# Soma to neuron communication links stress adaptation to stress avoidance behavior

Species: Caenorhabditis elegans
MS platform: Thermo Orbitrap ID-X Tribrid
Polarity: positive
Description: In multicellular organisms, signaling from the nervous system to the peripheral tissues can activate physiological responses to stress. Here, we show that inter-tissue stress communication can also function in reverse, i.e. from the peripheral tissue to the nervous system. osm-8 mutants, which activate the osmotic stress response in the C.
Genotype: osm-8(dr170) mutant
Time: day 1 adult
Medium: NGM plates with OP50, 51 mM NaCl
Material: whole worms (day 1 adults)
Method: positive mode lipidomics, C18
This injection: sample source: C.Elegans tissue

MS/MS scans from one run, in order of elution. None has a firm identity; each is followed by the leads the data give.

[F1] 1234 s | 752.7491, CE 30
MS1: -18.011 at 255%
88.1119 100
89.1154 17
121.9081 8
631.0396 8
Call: Ion formula probably C48H98NO4+. A better scan would help confirm this.

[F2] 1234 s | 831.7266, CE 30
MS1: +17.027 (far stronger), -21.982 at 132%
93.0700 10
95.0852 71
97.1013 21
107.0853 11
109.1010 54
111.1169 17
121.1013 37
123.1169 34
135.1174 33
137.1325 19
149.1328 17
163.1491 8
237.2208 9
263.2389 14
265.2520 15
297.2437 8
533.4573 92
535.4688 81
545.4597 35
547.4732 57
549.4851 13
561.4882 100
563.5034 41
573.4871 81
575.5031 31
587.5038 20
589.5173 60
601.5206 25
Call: Ion formula probably C52H96NO6+.

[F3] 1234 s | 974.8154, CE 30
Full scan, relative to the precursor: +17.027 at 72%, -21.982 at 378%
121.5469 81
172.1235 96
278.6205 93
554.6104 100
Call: Ion formula probably C63H108NO6+. A better scan would help confirm this.

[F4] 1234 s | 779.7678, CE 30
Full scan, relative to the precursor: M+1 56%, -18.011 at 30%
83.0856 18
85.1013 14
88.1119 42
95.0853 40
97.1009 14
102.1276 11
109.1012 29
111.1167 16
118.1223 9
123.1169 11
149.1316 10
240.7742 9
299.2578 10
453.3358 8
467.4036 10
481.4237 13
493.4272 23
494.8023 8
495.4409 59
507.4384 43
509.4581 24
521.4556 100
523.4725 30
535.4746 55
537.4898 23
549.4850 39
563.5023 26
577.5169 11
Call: Ion formula probably C50H100NO4+. The selected precursor is its M+1 isotope peak.

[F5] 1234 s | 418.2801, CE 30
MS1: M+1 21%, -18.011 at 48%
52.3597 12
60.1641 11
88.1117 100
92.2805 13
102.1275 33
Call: Ion formula probably C21H40NO7+. This ion alone may not settle the call.
Peak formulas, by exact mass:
  88.1117 C5H14N+
  102.1275 C6H16N+

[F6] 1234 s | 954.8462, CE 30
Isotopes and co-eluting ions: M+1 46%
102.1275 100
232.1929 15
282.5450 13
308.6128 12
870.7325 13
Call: Ion formula probably C61H112NO6+. A better scan would help confirm this.

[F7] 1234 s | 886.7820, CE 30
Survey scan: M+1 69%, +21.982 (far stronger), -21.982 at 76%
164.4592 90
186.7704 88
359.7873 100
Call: Ion formula probably C56H104NO6+. A better scan would help confirm this. Some main peaks are unassigned, so the spectrum may be mixed.

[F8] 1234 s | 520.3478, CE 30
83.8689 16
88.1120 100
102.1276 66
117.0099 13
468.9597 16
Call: Low-mass fragments fit 102.1276 C6H16N+, 88.1120 C5H14N+. The spectrum may be mixed.

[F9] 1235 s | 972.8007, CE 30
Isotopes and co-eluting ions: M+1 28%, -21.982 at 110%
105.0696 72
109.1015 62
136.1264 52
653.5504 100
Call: Ion formula probably C63H106NO6+.
Peak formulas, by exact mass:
  105.0696 C8H9+
  109.1015 C8H13+
  653.5504 C43H73O4+

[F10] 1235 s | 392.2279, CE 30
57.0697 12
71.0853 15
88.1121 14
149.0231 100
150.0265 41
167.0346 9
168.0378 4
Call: Ion formula probably C18H34NO8+. The call may need more than this one scan. The spectrum may be mixed.
Peak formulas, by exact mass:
  57.0697 C4H9+
  71.0853 C5H11+
  149.0231 C8H5O3+
  167.0346 C8H7O4+

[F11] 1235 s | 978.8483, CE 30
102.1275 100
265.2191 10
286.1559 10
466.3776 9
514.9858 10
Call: Ion formula probably C63H112NO6+.

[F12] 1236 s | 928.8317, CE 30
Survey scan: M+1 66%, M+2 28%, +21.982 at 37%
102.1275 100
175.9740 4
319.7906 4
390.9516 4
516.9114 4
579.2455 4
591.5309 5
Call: Ion formula probably C59H110NO6+.

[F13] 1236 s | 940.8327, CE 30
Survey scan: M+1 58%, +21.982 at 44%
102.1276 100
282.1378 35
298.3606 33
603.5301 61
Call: Ion formula probably C60H110NO6+.

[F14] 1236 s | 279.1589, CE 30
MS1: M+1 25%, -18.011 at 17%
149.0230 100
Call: The ion is C16H23O4+. A better scan would help confirm this.
Ranked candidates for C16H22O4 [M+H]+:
  Dibutyl phthalate, CCCCOC(=O)c1ccccc1C(=O)OCCCC, p=23%
  Diisobutyl phthalate, CC(C)COC(=O)c1ccccc1C(=O)OCC(C)C, p=5%
  Octyl hydrogen phthalate, CCCCCCCCOC(=O)c1ccccc1C(=O)O, p=4%
  not listed, p=68%
Peak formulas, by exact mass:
  149.0230 C8H5O3+

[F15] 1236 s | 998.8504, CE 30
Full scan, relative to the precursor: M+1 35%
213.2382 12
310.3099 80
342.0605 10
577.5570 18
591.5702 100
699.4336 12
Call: Likely formula C59H116NO8P ([M+H]+, ion C59H117NO8P+).
Ranked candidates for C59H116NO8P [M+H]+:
  CCCCCCC=CCCCCCCCCCC(=O)OC(COCCCCCCCCCCCCCCCCCC)COP(=O)(O)OCCNC(=O)CCCCCCCCCCCCCCCCC, p=13%
  not listed, p=87%
Peak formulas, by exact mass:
  310.3099 C20H40NO+
  591.5702 C39H75O3+

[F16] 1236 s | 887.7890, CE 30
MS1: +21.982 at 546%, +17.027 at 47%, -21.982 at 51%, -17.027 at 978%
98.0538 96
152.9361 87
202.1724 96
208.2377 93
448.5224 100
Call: Ion formula probably C56H104NO6+. The selected precursor is its M+1 isotope peak.

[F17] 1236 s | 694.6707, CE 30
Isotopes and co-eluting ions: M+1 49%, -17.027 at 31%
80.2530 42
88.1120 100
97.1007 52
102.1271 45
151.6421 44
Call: Ion formula probably C44H88NO4+.
Peak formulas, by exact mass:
  97.1007 C7H13+

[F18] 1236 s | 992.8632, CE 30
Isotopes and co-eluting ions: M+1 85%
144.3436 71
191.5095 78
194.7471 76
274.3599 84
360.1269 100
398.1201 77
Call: Ion formula probably C64H114NO6+. A better scan would help confirm this. Some main peaks are unassigned, so the spectrum may be mixed.

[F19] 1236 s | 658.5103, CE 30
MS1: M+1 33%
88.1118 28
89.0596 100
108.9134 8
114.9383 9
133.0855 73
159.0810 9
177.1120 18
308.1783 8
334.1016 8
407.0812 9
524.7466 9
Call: Ion formula probably C33H72NO11+. Class: Organooxygen compounds.
Peak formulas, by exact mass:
  89.0596 C4H9O2+
  133.0855 C6H13O3+
  159.0810 C11H11O+
  177.1120 C8H17O4+
